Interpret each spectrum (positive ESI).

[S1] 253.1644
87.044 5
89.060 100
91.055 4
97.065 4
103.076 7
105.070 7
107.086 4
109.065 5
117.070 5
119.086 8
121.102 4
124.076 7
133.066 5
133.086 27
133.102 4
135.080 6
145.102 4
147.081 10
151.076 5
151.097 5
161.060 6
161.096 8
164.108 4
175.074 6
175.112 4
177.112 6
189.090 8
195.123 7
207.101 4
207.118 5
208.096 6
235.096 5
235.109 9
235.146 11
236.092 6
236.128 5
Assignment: Ranked ion formulas (unconfirmed): C11H25O6+ 0.76. If right, neutral C11H24O6, [M+H]+. Assuming C11H25O6+: fragments: 195.123 C8H19O5+, 177.112 C8H17O4+, 151.097 C6H15O4+, 151.076 C9H11O2+, 135.080 C9H11O+, 133.102 C10H13+, 133.086 C6H13O3+, 133.066 C9H9O+, 119.086 C9H11+, 117.070 C9H9+, 109.065 C7H9O+, 107.086 C8H11+, 105.070 C8H9+, 103.076 C5H11O2+, 97.065 C6H9O+, 91.055 C7H7+, 89.060 C4H9O2+, 87.044 C4H7O2+. Retention 3.0 min.

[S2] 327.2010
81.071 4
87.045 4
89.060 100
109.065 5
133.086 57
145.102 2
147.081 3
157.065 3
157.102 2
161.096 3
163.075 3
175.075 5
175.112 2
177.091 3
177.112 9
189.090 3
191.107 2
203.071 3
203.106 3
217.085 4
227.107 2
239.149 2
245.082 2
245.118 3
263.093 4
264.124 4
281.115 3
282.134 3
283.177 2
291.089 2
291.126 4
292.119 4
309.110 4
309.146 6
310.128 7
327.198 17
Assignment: [M+H]+ of C14H30O8; a weak lead is heptaethylene glycol, OCCOCCOCCOCCOCCOCCOCCO or something close to it. Retention 3.1 min.
Peak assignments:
- 81.071: C6H9+
- 89.060: C4H9O2+
- 109.065: C7H9O+
- 133.086: C6H13O3+
- 175.075: C11H11O2+
- 177.112: C8H17O4+
Chance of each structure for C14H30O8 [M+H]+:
- heptaethylene glycol, OCCOCCOCCOCCOCCOCCOCCO (14%)
- none of these (86%)

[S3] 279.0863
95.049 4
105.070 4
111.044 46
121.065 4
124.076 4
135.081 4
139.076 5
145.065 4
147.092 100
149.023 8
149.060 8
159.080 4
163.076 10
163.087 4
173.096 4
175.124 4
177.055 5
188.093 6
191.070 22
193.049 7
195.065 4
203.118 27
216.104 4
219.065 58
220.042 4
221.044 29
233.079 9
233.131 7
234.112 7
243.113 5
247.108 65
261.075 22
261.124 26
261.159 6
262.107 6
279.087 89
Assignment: Best ion formula, uncertain: C14H15O6+. Retention 3.1 min.

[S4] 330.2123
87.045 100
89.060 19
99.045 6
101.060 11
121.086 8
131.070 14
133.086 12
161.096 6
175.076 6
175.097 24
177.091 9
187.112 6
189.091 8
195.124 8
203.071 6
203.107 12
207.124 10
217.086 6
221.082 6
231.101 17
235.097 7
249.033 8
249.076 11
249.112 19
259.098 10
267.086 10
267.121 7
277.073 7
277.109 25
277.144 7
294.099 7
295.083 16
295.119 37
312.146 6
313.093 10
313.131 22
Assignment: Small ions: 121.086 C5H13O3+, 101.060 C5H9O2+, 99.045 C5H7O2+, 89.060 C4H9O2+, 87.045 C4H7O2+. Often a marker: 89.060 (polyethylene glycol unit); isomers are possible. Retention 3.1 min.

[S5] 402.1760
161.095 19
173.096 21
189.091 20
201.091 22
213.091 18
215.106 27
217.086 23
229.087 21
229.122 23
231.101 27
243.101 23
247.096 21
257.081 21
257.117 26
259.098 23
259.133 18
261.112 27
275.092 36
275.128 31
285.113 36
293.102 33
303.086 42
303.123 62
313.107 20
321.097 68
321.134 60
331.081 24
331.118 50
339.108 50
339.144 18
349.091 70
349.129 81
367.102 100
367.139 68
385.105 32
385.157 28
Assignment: Likely formula C18H24O9 ([M+NH4]+, ion C18H28NO9+). Retention 3.1 min.
Peak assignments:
- 161.095: C11H13O+
- 173.096: C12H13O+
- 189.091: C12H13O2+
- 201.091: C13H13O2+
- 213.091: C14H13O2+
- 215.106: C14H15O2+
- 217.086: C13H13O3+
- 229.122: C15H17O2+
- 243.101: C15H15O3+
- 257.081: C15H13O4+
- 257.117: C16H17O3+
- 259.098: C15H15O4+
- 259.133: C16H19O3+
- 261.112: C15H17O4+
- 275.092: C15H15O5+
- 275.128: C16H19O4+
- 285.113: C17H17O4+
- 293.102: C15H17O6+
- 303.086: C16H15O6+ loss of C2H13NO3
- 303.123: C17H19O5+ loss of CH9NO4
- 313.107: C18H17O5+ loss of H11NO4
- 321.097: C16H17O7+ loss of C2H11NO2
- 321.134: C17H21O6+ loss of CH7NO3
- 331.118: C18H19O6+ loss of H9NO3
- 339.108: C16H19O8+ loss of C2H9NO
- 339.144: C17H23O7+ loss of CH5NO2
- 349.129: C18H21O7+ loss of 2 H2O + NH3
- 367.139: C18H23O8+ loss of H2O + NH3

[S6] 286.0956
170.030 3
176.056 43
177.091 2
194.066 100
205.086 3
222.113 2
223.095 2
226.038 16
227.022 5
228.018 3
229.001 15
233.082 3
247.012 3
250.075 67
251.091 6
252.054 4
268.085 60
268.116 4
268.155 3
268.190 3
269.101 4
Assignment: Losses from the precursor: H2O to 268.085, 2 H2O to 250.075. Ranked ion formulas (unconfirmed): C9H20NO7S+ 0.68. If right, neutral C9H19NO7S, [M+H]+. Assuming C9H20NO7S+: fragments: 268.085 C9H18NO6S+, 250.075 C9H16NO5S+, 227.022 C6H11O7S+, 226.038 C6H12NO6S+, 194.066 C6H12NO6+, 176.056 C6H10NO5+. Retention 3.2 min.

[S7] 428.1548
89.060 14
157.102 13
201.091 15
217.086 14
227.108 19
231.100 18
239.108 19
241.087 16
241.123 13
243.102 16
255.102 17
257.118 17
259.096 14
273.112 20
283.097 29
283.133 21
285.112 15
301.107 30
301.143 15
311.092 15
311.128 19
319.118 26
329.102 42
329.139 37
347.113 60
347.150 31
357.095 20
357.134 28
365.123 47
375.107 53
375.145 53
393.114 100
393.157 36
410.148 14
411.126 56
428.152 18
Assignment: Likely formula C19H22O10 ([M+NH4]+, ion C19H26NO10+). Retention 3.2 min.
Peak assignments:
- 89.060: C4H9O2+
- 157.102: C12H13+
- 201.091: C13H13O2+
- 217.086: C13H13O3+
- 227.108: C15H15O2+
- 241.123: C16H17O2+
- 243.102: C15H15O3+
- 255.102: C16H15O3+
- 257.118: C16H17O3+
- 259.096: C15H15O4+
- 273.112: C16H17O4+
- 283.097: C17H15O4+
- 283.133: C18H19O3+
- 285.112: C17H17O4+
- 301.107: C17H17O5+
- 311.092: C18H15O5+
- 319.118: C17H19O6+
- 329.102: C18H17O6+ loss of CH9NO4
- 347.113: C18H19O7+ loss of CH7NO3
- 365.123: C18H21O8+ loss of CH5NO2
- 428.152: C19H26NO10+ precursor

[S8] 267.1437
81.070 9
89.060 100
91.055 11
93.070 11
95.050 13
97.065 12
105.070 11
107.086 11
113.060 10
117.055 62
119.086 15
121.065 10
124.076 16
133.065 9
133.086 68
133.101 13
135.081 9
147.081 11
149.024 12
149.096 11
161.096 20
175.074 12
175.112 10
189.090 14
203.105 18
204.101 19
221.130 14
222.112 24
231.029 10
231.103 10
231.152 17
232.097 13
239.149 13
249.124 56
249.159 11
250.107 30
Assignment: Losses from the precursor: CO to 239.149. Small ions: 133.086 C6H13O3+, 124.076 C7H10NO+, 117.055 C5H9O3+, 105.070 C8H9+, 95.050 C6H7O+, 93.070 C7H9+, 89.060 C4H9O2+, 81.070 C6H9+. Often a marker: 133.086 (polyethylene glycol unit), 89.060 (polyethylene glycol unit); isomers are possible. Ranked ion formulas (unconfirmed): C11H23O7+ 0.40. Retention 3.3 min.

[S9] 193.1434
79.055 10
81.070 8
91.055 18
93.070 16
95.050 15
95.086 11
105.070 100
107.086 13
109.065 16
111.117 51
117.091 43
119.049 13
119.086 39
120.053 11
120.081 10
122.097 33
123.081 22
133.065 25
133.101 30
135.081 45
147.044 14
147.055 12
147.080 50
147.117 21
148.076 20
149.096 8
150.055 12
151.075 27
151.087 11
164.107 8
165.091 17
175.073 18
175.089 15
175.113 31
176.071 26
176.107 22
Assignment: Small ions: 122.097 C8H12N+, 120.081 C8H10N+, 117.091 C6H13O2+. Retention 3.3 min.

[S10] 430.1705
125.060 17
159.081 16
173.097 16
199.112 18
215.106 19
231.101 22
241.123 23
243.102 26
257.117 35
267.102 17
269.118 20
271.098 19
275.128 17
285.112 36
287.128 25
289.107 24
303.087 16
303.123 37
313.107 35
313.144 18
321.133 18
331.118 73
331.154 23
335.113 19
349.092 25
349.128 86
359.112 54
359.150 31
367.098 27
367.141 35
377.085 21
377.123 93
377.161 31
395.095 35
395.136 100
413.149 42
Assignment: Likely formula C19H24O10 ([M+NH4]+, ion C19H28NO10+). Retention 3.3 min.
Peak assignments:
- 125.060: C7H9O2+
- 159.081: C11H11O+
- 173.097: C12H13O+
- 199.112: C14H15O+
- 215.106: C14H15O2+
- 231.101: C14H15O3+
- 241.123: C16H17O2+
- 257.117: C16H17O3+
- 267.102: C17H15O3+
- 269.118: C17H17O3+
- 271.098: C16H15O4+
- 275.128: C16H19O4+
- 285.112: C17H17O4+
- 287.128: C17H19O4+
- 289.107: C16H17O5+
- 303.087: C16H15O6+
- 303.123: C17H19O5+
- 313.107: C18H17O5+
- 321.133: C17H21O6+
- 331.118: C18H19O6+ loss of CH9NO4
- 335.113: C17H19O7+ loss of C2H9NO3
- 349.092: C17H17O8+ loss of C2H11NO2
- 349.128: C18H21O7+ loss of CH7NO3
- 359.112: C19H19O7+ loss of H9NO3
- 377.123: C19H21O8+ loss of 2 H2O + NH3

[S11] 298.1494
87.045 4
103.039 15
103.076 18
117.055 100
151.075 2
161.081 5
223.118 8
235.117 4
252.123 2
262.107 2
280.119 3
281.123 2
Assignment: [M+NH4]+ of C11H20O8; best candidate, uncertain: COC(=O)COCCOCCOCCOCC(=O)O. Class: Carboxylic acids and derivatives. Retention 3.5 min.
Peak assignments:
- 103.039: C4H7O3+
- 103.076: C5H11O2+
- 117.055: C5H9O3+
- 161.081: C7H13O4+
- 223.118: C9H19O6+ loss of C2H5NO2
- 235.117: C10H19O6+ loss of CH5NO2
Chance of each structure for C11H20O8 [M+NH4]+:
- COC(=O)COCCOCCOCCOCC(=O)O (57%)
- none of these (43%)

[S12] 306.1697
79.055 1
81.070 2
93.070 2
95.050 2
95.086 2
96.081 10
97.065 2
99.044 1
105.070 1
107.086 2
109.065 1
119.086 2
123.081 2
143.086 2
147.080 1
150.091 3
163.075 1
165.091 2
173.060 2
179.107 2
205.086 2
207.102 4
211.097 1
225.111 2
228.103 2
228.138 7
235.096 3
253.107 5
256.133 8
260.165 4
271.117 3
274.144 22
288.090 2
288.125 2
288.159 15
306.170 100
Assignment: Likely formula C17H23NO4 ([M+H]+, ion C17H24NO4+). Retention 3.5 min.
Peak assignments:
- 79.055: C6H7+
- 81.070: C6H9+
- 93.070: C7H9+
- 95.050: C6H7O+
- 95.086: C7H11+
- 96.081: C6H10N+
- 97.065: C6H9O+
- 99.044: C5H7O2+
- 105.070: C8H9+
- 107.086: C8H11+
- 109.065: C7H9O+
- 119.086: C9H11+
- 123.081: C8H11O+
- 143.086: C11H11+
- 147.080: C10H11O+
- 150.091: C9H12NO+
- 163.075: C10H11O2+
- 165.091: C10H13O2+
- 173.060: C11H9O2+
- 179.107: C11H15O2+
- 205.086: C12H13O3+
- 207.102: C12H15O3+ loss of C5H9NO
- 211.097: C11H15O4+ loss of C6H9N
- 228.103: C14H14NO2+ loss of C3H10O2
- 228.138: C15H18NO+ loss of C2H6O3
- 235.096: C13H15O4+ loss of C4H9N
- 256.133: C16H18NO2+ loss of CH6O2
- 260.165: C16H22NO2+ loss of CH2O2
- 274.144: C16H20NO3+ loss of CH4O
- 306.170: C17H24NO4+ precursor

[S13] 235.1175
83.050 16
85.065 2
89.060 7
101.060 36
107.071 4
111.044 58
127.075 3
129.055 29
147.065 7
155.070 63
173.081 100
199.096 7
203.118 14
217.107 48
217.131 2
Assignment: [M+H]+ of C10H18O6; best candidate, uncertain: 6-[2-(2-hydroxyethoxy)ethoxy]-6-oxohexanoic acid, O=C(O)CCCCC(=O)OCCOCCO. Retention 3.5 min.
Peak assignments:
- 83.050: C5H7O+
- 89.060: C4H9O2+
- 101.060: C5H9O2+
- 111.044: C6H7O2+
- 129.055: C6H9O3+
- 147.065: C6H11O4+ loss of C4H8O2
- 155.070: C8H11O3+ loss of C2H8O3
- 173.081: C8H13O4+ loss of C2H6O2
- 199.096: C10H15O4+ loss of 2 H2O
- 217.107: C10H17O5+ loss of H2O
Chance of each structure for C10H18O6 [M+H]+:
- 6-[2-(2-hydroxyethoxy)ethoxy]-6-oxohexanoic acid, O=C(O)CCCCC(=O)OCCOCCO (53%)
- bis(2-hydroxyethyl) hexanedioate, O=C(CCCCC(=O)OCCO)OCCO (18%)
- none of these (29%)

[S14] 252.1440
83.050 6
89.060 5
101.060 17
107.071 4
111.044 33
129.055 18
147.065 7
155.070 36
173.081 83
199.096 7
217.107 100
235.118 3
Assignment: [M+NH4]+ of C10H18O6; best candidate, uncertain: 6-[2-(2-hydroxyethoxy)ethoxy]-6-oxohexanoic acid, O=C(O)CCCCC(=O)OCCOCCO. Retention 3.5 min.
Peak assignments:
- 83.050: C5H7O+
- 89.060: C4H9O2+
- 101.060: C5H9O2+
- 111.044: C6H7O2+
- 129.055: C6H9O3+
- 147.065: C6H11O4+
- 155.070: C8H11O3+ loss of C2H11NO3
- 173.081: C8H13O4+ loss of C2H9NO2
- 199.096: C10H15O4+ loss of 2 H2O + NH3
- 217.107: C10H17O5+ loss of H2O + NH3
Chance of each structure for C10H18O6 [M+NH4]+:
- 6-[2-(2-hydroxyethoxy)ethoxy]-6-oxohexanoic acid, O=C(O)CCCCC(=O)OCCOCCO (64%)
- bis(2-hydroxyethyl) hexanedioate, O=C(CCCCC(=O)OCCO)OCCO (15%)
- none of these (21%)

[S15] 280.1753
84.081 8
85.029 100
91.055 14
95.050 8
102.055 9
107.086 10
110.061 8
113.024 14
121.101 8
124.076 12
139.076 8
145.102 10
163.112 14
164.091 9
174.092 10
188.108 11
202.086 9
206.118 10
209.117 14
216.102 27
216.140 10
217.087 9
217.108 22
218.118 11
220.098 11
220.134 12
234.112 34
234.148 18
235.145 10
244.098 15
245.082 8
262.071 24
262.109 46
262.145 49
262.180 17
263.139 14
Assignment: Best ion formula, uncertain: C12H26NO6+. This ion alone may not settle the call. Retention 3.5 min.

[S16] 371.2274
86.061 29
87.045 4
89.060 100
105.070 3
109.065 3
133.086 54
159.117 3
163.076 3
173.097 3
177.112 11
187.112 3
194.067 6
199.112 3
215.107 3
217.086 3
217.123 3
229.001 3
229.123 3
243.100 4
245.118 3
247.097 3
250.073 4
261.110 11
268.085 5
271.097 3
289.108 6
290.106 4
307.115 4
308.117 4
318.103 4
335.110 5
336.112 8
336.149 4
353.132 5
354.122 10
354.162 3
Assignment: [M+H]+ of C16H34O9; best candidate, uncertain: Octaethylene glycol, OCCOCCOCCOCCOCCOCCOCCOCCO. Retention 3.6 min.
Peak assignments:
- 87.045: C4H7O2+
- 89.060: C4H9O2+
- 133.086: C6H13O3+
- 177.112: C8H17O4+
Chance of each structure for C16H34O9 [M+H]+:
- Octaethylene glycol, OCCOCCOCCOCCOCCOCCOCCOCCO (63%)
- none of these (37%)

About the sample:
Source given for the study: environmental samples
Instrument: Q Exactive
Setting: nearshore
Method: C18 reverse phase, Q Exactive
Depth (m): 15
Extract: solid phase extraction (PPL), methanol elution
Material: seawater dissolved organic matter
Project: DOM samples from Aruba 2019
MassIVE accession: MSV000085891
